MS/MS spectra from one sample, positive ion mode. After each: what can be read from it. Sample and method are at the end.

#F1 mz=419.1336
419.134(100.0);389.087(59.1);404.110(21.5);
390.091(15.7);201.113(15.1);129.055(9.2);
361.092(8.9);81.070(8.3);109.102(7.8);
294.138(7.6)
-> Likely COc1ccc(-c2oc3c(OC)c(OC)c(OC)c(O)c3c(=O)c2OC)cc1OC or a close isomer (C21H22O9, [M+H]+). Likely class: Flavonoids. RT = 276 s.
Possible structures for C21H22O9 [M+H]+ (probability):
- COc1ccc(-c2oc3c(OC)c(OC)c(OC)c(O)c3c(=O)c2OC)cc1OC, p=20%
- Natsudaidain, COc1ccc(-c2oc3c(OC)c(OC)c(OC)c(OC)c3c(=O)c2O)cc1OC, p=6%
- 8-Hydroxy-3,5,7,3',4',5'-hexamethoxyflavone, COc1cc(-c2oc3c(O)c(OC)cc(OC)c3c(=O)c2OC)cc(OC)c1OC, p=4%
- 7-Hydroxy-3,3',4',5,6,8-hexamethoxyflavone, COc1ccc(-c2oc3c(OC)c(O)c(OC)c(OC)c3c(=O)c2OC)cc1OC, p=3%
- something else, p=67%
Assigned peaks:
- m/z 419.134 C21H23O9+ (precursor)
- m/z 404.110 C20H20O9+•
- m/z 389.087 C19H17O9+
- m/z 361.092 C18H17O8+
- m/z 201.113 C10H17O4+
- m/z 129.055 C6H9O3+
- m/z 109.102 C8H13+
- m/z 81.070 C6H9+

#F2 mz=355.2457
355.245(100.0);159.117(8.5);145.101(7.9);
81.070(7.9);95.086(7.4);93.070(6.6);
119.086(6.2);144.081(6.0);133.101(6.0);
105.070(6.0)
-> Low-mass fragments fit 159.117 C12H15+, 145.101 C11H13+, 144.081 C10H10N+, 133.101 C10H13+, 119.086 C9H11+, 105.070 C8H9+, 95.086 C7H11+, 93.070 C7H9+, 81.070 C6H9+. RT = 228 s

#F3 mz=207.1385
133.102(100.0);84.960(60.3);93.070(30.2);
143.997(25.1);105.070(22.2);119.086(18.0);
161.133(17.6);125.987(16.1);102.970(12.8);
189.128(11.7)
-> Best ion formula, uncertain: C13H19O2+. This spectrum alone may not be enough to confirm it. RT = 256 s.
Assigned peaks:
- m/z 189.128 C13H17O+
- m/z 161.133 C12H17+
- m/z 133.102 C10H13+
- m/z 119.086 C9H11+
- m/z 105.070 C8H9+
- m/z 93.070 C7H9+

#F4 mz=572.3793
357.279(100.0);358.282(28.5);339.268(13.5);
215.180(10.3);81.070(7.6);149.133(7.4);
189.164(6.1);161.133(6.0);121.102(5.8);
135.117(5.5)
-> The ion is C30H54NO9+. Much of the strong signal is not assigned to this ion. RT = 254 s

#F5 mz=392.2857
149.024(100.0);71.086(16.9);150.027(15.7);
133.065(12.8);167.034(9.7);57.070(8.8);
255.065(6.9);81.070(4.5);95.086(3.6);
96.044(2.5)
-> Low-mass fragments fit 71.086 C5H11+, 57.070 C4H9+. RT = 239 s

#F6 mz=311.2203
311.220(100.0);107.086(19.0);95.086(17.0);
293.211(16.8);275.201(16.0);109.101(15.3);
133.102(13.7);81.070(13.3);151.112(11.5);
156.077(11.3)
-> C16H32NaO4+; most likely C16H32O4 as [M+Na]+. No structure assigned. This ion alone may not settle the call. RT = 238 s.
Assigned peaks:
- m/z 311.220 C16H32NaO4+ (precursor)
- m/z 151.112 C10H15O+
- m/z 133.102 C10H13+
- m/z 109.101 C8H13+
- m/z 107.086 C8H11+
- m/z 95.086 C7H11+
- m/z 81.070 C6H9+

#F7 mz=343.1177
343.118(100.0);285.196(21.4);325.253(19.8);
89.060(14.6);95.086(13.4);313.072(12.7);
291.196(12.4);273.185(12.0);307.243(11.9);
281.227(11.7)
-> Best ion formula, uncertain: C19H19O6+. This ion alone may not settle the call. RT = 264 s

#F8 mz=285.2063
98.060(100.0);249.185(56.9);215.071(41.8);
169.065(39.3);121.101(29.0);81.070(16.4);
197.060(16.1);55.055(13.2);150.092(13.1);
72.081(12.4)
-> The ion is C16H29O4+. This scan alone may not settle the call. Much of the strong signal is not assigned to this ion. RT = 235 s

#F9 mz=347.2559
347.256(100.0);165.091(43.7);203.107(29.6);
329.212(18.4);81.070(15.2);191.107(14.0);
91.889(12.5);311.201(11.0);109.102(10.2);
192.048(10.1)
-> Low-mass fragments fit 109.102 C8H13+, 81.070 C6H9+. RT = 283 s

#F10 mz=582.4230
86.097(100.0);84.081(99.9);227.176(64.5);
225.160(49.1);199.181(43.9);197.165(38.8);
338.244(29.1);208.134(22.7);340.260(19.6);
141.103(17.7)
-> C30H56N5O6+; most likely C30H55N5O6 as [M+H]+. No structure assigned. Likely class: Carboxylic acids and derivatives. RT = 283 s.
Assigned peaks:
- m/z 340.260 C18H34N3O3+
- m/z 338.244 C18H32N3O3+
- m/z 227.176 C12H23N2O2+
- m/z 225.160 C12H21N2O2+
- m/z 208.134 C12H18NO2+
- m/z 199.181 C11H23N2O+
- m/z 197.165 C11H21N2O+
- m/z 141.103 C7H13N2O+
- m/z 86.097 C5H12N+
- m/z 84.081 C5H10N+

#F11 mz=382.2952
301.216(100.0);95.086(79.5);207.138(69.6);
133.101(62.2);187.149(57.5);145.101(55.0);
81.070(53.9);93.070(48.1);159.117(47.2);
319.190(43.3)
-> C22H40NO4+; most likely C22H36O4 as [M+NH4]+. No structure assigned. RT = 258 s.
Assigned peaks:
- m/z 301.216 C20H29O2+
- m/z 207.138 C13H19O2+
- m/z 187.149 C14H19+
- m/z 159.117 C12H15+
- m/z 145.101 C11H13+
- m/z 133.101 C10H13+
- m/z 95.086 C7H11+
- m/z 93.070 C7H9+
- m/z 81.070 C6H9+

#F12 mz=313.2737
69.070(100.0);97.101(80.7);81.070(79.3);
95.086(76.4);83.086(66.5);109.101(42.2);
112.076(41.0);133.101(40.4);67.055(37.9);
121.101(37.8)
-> C19H37O3+; most likely C19H36O3 as [M+H]+. No structure assigned. Likely class: Fatty Acyls. RT = 308 s.
Assigned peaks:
- m/z 133.101 C10H13+
- m/z 121.101 C9H13+
- m/z 109.101 C8H13+
- m/z 97.101 C7H13+
- m/z 95.086 C7H11+
- m/z 83.086 C6H11+
- m/z 81.070 C6H9+
- m/z 69.070 C5H9+
- m/z 67.055 C5H7+

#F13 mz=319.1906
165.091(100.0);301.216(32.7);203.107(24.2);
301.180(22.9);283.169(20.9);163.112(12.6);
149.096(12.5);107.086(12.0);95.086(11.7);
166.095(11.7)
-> C19H27O4+; most likely C19H26O4 as [M+H]+. No structure assigned. RT = 259 s.
Possible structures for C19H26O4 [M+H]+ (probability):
- Cc1c(C)c2c(c(C)c1O)C=CC(C)(CCCC(C)C(=O)O)O2 (in silico), p=12%
- something else, p=88%
Assigned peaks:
- m/z 301.180 C19H25O3+
- m/z 283.169 C19H23O2+
- m/z 203.107 C13H15O2+
- m/z 165.091 C10H13O2+
- m/z 163.112 C11H15O+
- m/z 149.096 C10H13O+
- m/z 107.086 C8H11+
- m/z 95.086 C7H11+

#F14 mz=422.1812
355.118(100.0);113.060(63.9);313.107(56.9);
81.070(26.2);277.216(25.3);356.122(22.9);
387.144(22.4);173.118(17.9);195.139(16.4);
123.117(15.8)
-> Best ion formula, uncertain: C21H28NO8+. RT = 227 s.
Assigned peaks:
- m/z 387.144 C21H23O7+
- m/z 355.118 C20H19O6+
- m/z 313.107 C18H17O5+
- m/z 195.139 C12H19O2+
- m/z 173.118 C9H17O3+
- m/z 123.117 C9H15+
- m/z 113.060 C6H9O2+
- m/z 81.070 C6H9+

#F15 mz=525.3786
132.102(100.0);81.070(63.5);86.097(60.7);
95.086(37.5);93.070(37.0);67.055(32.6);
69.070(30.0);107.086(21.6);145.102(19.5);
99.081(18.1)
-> Low-mass fragments fit 145.102 C11H13+, 132.102 C6H14NO2+, 107.086 C8H11+, 99.081 C6H11O+, 95.086 C7H11+, 93.070 C7H9+, 86.097 C5H12N+, 81.070 C6H9+, 69.070 C5H9+, 67.055 C5H7+. RT = 298 s

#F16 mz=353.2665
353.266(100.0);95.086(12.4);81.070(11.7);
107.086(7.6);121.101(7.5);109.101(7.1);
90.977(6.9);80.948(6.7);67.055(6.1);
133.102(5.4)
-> Best ion formula, uncertain: C19H38NaO4+. This ion alone may not settle the call. RT = 308 s.
Assigned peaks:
- m/z 353.266 C19H38NaO4+ (precursor)
- m/z 133.102 C10H13+
- m/z 121.101 C9H13+
- m/z 109.101 C8H13+
- m/z 107.086 C8H11+
- m/z 95.086 C7H11+
- m/z 81.070 C6H9+
- m/z 67.055 C5H7+

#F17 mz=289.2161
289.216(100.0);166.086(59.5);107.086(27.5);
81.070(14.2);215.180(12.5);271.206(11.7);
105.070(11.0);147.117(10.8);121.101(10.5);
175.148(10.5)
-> The ion is C19H29O2+. RT = 258 s.
Possible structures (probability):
- Oxandrolone, CC12COC(=O)CC1CCC1C2CCC2(C)C1CCC2(C)O as [M+H-H2O]+, p=10%
- 16-alpha-hydroxyandrosterone, CC12CCC3C(CCC4CC(O)CCC43C)C1CC(O)C2=O as [M+H-H2O]+, p=7%
- CC12CCC3C(CCC4CCCCC43C)C1CC(=O)C2=O as [M+H]+, p=7%
- CC1(C)CCC2=C1CCC1C2CCC2CC(=O)OCC21C as [M+H]+, p=4%
- CC12CCCC1C1CCC3CC(=O)CC(=O)C3(C)C1CC2 as [M+H]+, p=4%
- something else, p=68%
Assigned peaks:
- m/z 289.216 C19H29O2+ (precursor)
- m/z 271.206 C19H27O+
- m/z 215.180 C16H23+
- m/z 175.148 C13H19+
- m/z 147.117 C11H15+
- m/z 121.101 C9H13+
- m/z 107.086 C8H11+
- m/z 105.070 C8H9+
- m/z 81.070 C6H9+

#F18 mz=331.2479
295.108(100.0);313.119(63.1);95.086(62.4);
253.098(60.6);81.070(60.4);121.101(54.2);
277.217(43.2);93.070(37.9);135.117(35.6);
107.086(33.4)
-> Best ion formula, uncertain: C18H35O5+. RT = 222 s.
Assigned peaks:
- m/z 277.217 C18H29O2+
- m/z 135.117 C10H15+
- m/z 121.101 C9H13+
- m/z 107.086 C8H11+
- m/z 95.086 C7H11+
- m/z 93.070 C7H9+
- m/z 81.070 C6H9+

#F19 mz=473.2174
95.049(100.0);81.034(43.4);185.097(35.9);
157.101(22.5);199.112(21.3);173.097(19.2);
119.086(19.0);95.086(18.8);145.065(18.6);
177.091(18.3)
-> C26H33O8+; most likely C26H32O8 as [M+H]+. No structure assigned. RT = 224 s.
Possible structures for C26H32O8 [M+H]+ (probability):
- deoxylimonoic acid, CC1=C2CC(=O)OC(c3ccoc3)C2(C)CCC1C12COC(=O)CC1OC(C)(C)C2CC(=O)O, p=26%
- C=C1C2CCC3(C)C(c4ccoc4)OC(=O)CC13OC1CC(=O)OC(C)(C)C(C(=O)OC)C12C, p=6%
- CC1(C)OC2CC(=O)OCC23C1CC(=O)C1(C)C3CCC2(C)C(c3ccoc3)OC(=O)CC21O, p=4%
- C=C1C2CCC3(C)C(c4ccoc4)OC(=O)CC13OC1CC(=O)C(C)(C)C(C(O)C(=O)O)C12C, p=4%
- something else, p=60%
Assigned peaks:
- m/z 199.112 C14H15O+
- m/z 185.097 C13H13O+
- m/z 177.091 C11H13O2+
- m/z 173.097 C12H13O+
- m/z 157.101 C12H13+
- m/z 145.065 C10H9O+
- m/z 119.086 C9H11+
- m/z 95.086 C7H11+
- m/z 95.049 C6H7O+
- m/z 81.034 C5H5O+

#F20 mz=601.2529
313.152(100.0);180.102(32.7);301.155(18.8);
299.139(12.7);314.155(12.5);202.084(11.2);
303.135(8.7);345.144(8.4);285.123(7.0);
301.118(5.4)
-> Candidate ion formulas, none certain: C32H38N2NaO8+ 0.15. RT = 234 s

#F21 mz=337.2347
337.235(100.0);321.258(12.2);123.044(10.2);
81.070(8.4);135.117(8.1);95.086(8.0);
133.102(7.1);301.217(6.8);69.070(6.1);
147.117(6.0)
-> Best ion formula, uncertain: C18H34NaO4+. This ion alone may not settle the call. RT = 266 s.
Assigned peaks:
- m/z 337.235 C18H34NaO4+ (precursor)
- m/z 147.117 C11H15+
- m/z 135.117 C10H15+
- m/z 133.102 C10H13+
- m/z 123.044 C7H7O2+
- m/z 95.086 C7H11+
- m/z 81.070 C6H9+
- m/z 69.070 C5H9+

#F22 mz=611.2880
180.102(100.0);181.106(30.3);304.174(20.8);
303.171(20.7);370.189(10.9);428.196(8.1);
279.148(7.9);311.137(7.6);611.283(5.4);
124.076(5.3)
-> C33H40N4NaO6+; most likely C33H40N4O6 as [M+Na]+. No structure assigned. Likely class: Tetrapyrroles and derivatives. RT = 223 s.
Possible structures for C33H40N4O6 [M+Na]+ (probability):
- C=CC1=C(C)C(Cc2[nH]c(Cc3[nH]c(CC4NC(=O)C(C)=C4C=C)c(C)c3CCC(=O)O)c(CCC(=O)O)c2C)NC1=O, p=23%
- something else, p=77%
Assigned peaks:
- m/z 611.283 C33H40N4NaO6+ (precursor)
- m/z 428.196 C24H27N3NaO3+
- m/z 370.189 C22H25N3NaO+
- m/z 311.137 C16H20N2NaO3+
- m/z 304.174 C12H27NNaO6+
- m/z 303.171 C17H23N2O3+
- m/z 279.148 C16H20N2NaO+
- m/z 180.102 C10H14NO2+
- m/z 124.076 C7H10NO+

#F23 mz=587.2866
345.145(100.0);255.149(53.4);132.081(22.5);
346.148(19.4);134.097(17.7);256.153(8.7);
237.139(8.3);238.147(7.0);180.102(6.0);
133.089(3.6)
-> C33H39N4O6+; most likely C33H38N4O6 as [M+H]+. No structure assigned. Likely class: Tetrapyrroles and derivatives. RT = 250 s.
Assigned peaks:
- m/z 345.145 C18H21N2O5+
- m/z 255.149 C16H19N2O+
- m/z 237.139 C16H17N2+
- m/z 180.102 C10H14NO2+
- m/z 134.097 C9H12N+
- m/z 132.081 C9H10N+

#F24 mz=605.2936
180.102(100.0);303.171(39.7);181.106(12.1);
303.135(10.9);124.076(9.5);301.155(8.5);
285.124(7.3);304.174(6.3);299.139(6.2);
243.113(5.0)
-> Low-mass fragments fit 124.076 C7H10NO+. RT = 226 s

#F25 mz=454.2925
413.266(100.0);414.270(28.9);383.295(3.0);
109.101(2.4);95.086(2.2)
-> Candidate ion formulas, none certain: C21H45NO7P+ 0.10. RT = 281 s

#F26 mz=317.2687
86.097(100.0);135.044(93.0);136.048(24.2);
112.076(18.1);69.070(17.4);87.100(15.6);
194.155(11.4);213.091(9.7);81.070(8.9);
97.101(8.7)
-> Low-mass fragments fit 112.076 C6H10NO+, 97.101 C7H13+, 86.097 C5H12N+, 81.070 C6H9+, 69.070 C5H9+. RT = 305 s

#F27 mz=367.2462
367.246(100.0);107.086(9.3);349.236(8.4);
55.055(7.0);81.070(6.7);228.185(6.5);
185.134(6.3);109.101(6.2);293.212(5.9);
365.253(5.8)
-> [M+Na]+ of C19H36O5; a weak lead is bempedoic acid, CC(C)(CCCCCC(O)CCCCCC(C)(C)C(=O)O)C(=O)O or something close to it. Likely class: Fatty Acyls. This scan alone may not settle the call. RT = 290 s.
Possible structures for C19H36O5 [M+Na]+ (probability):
- bempedoic acid, CC(C)(CCCCCC(O)CCCCCC(C)(C)C(=O)O)C(=O)O, p=59%
- something else, p=41%
Assigned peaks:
- m/z 367.246 C19H36NaO5+ (precursor)
- m/z 349.236 C19H34NaO4+
- m/z 293.212 C18H29O3+
- m/z 185.134 C14H17+
- m/z 109.101 C8H13+
- m/z 107.086 C8H11+
- m/z 81.070 C6H9+
- m/z 55.055 C4H7+

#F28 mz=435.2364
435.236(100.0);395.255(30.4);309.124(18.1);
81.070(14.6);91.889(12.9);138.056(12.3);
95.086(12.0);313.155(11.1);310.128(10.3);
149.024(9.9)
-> Low-mass fragments fit 138.056 C7H8NO2+, 95.086 C7H11+, 81.070 C6H9+. RT = 245 s

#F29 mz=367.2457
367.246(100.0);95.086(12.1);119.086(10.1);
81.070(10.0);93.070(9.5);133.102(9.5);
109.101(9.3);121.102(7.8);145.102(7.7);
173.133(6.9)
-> Best ion formula, uncertain: C19H36NaO5+. This ion alone may not settle the call. RT = 264 s.
Assigned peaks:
- m/z 367.246 C19H36NaO5+ (precursor)
- m/z 173.133 C13H17+
- m/z 145.102 C11H13+
- m/z 133.102 C10H13+
- m/z 121.102 C9H13+
- m/z 119.086 C9H11+
- m/z 109.101 C8H13+
- m/z 95.086 C7H11+
- m/z 93.070 C7H9+
- m/z 81.070 C6H9+

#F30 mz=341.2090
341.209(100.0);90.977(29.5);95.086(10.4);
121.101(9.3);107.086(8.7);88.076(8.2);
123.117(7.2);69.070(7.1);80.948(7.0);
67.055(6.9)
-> Best ion formula, uncertain: C20H30NaO3+. RT = 314 s

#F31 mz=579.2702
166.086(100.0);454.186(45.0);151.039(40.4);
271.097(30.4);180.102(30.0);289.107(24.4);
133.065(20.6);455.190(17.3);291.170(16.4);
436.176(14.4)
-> Best ion formula, uncertain: C32H39N2O8+. RT = 232 s.
Assigned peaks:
- m/z 454.186 C25H28NO7+
- m/z 436.176 C25H26NO6+
- m/z 291.170 C16H23N2O3+
- m/z 289.107 C16H17O5+
- m/z 271.097 C16H15O4+
- m/z 180.102 C10H14NO2+
- m/z 166.086 C9H12NO2+
- m/z 151.039 C8H7O3+
- m/z 133.065 C9H9O+

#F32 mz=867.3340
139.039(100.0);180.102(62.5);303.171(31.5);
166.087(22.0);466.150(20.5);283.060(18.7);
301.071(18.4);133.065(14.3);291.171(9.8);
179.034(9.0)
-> Low-mass fragments fit 139.039 C7H7O3+. RT = 222 s

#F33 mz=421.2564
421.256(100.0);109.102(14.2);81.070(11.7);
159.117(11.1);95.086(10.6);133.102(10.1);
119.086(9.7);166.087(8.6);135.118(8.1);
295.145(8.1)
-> C22H38NaO6+; most likely C22H38O6 as [M+Na]+. No structure assigned. This ion alone may not settle the call. RT = 262 s.
Assigned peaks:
- m/z 421.256 C22H38NaO6+ (precursor)
- m/z 159.117 C12H15+
- m/z 135.118 C10H15+
- m/z 133.102 C10H13+
- m/z 119.086 C9H11+
- m/z 109.102 C8H13+
- m/z 95.086 C7H11+
- m/z 81.070 C6H9+

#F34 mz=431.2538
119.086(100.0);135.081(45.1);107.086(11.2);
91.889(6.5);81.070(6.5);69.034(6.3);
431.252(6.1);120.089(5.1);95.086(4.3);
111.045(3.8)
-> Candidate ion formulas, none certain: C24H35N2O5+ 0.30. Low-mass fragments fit 135.081 C9H11O+, 119.086 C9H11+, 107.086 C8H11+, 81.070 C6H9+, 69.034 C4H5O+. RT = 298 s

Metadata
Sample origin: Homo sapiens
MS platform: Q Exactive
Preparation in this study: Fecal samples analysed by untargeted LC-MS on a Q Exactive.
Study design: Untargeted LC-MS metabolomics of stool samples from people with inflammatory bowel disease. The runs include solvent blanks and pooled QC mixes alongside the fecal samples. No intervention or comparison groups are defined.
Material: feces
Clinical group: inflammatory bowel disease
Project: IBD Stool Samples Metabolomics
MassIVE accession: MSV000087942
